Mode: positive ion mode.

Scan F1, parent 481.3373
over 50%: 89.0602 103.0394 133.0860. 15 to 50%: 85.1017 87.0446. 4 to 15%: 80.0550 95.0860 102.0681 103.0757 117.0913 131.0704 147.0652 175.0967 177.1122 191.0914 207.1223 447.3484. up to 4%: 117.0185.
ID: Tentative formulas, best first: C24H49O9+ (91% of fragment height). Top candidate: [M+H]+ of C24H48O9. Assuming C24H49O9+: fragments: 207.1223 C9H19O5+, 191.0914 C8H15O5+, 175.0967 C8H15O4+, 147.0652 C6H11O4+, 131.0704 C6H11O3+, 117.0913 C6H13O2+, 103.0757 C5H11O2+, 103.0394 C4H7O3+, 95.0860 C7H11+, 89.0602 C4H9O2+, 87.0446 C4H7O2+, 85.1017 C6H13+. Retention 5.3 min.

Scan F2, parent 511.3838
over 50%: 89.0602 [C4H9O2+] 133.0860. 15 to 50%: 85.1017 [C6H13+]. 4 to 15%: 87.0446 [C4H7O2+] 90.0635 177.1121 227.2004 [C14H27O2+]. up to 4%: 83.0862 99.1172 117.0911 131.0703 134.0893 141.1637 178.1155 213.1845 221.1376 327.2010 371.2283.
ID: Tentatively CCCCCCCCCCOCCOCCOCCOCCOCCOCCOCCOCCO or a related isomer (C26H54O9, [M+H]+). Class: Organooxygen compounds. (p = 0.60). Retention 5.3 min.
Possible structures for C26H54O9 [M+H]+ (probability): CCCCCCCCCCOCCOCCOCCOCCOCCOCCOCCOCCO (0.60) | something else (0.40)

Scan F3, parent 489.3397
over 50%: 489.3395 [C24H50NaO8+ precursor]. 15 to 50%: 89.0602 [C4H9O2+] 133.0860. 4 to 15%: 87.0446 [C4H7O2+] 121.0650 [C8H9O+] 165.0909 [C10H13O2+] 177.1122 277.2157 359.2061 [C16H32NaO7+ loss of C8H18O] 471.3305 [C24H48NaO7+ loss of H2O]. up to 4%: 85.1017 [C6H13+] 93.0704 [C7H9+] 107.0858 [C8H11+] 147.0804 [C10H11O+] 209.1170 [C12H17O3+] 233.1900 [C16H25O+] 360.2093 472.3341.
ID: Best ion formula, uncertain: C24H50NaO8+. Another ion of the same compound would help confirm this. (p = 0.70). Retention 5.3 min.

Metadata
Source given for the study: environmental samples
Mass spectrometer: Q Exactive
Study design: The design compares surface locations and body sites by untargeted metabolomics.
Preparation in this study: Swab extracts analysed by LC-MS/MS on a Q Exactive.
Area: back
Material: car surface swab
Dataset: MS Human habitat Group 3
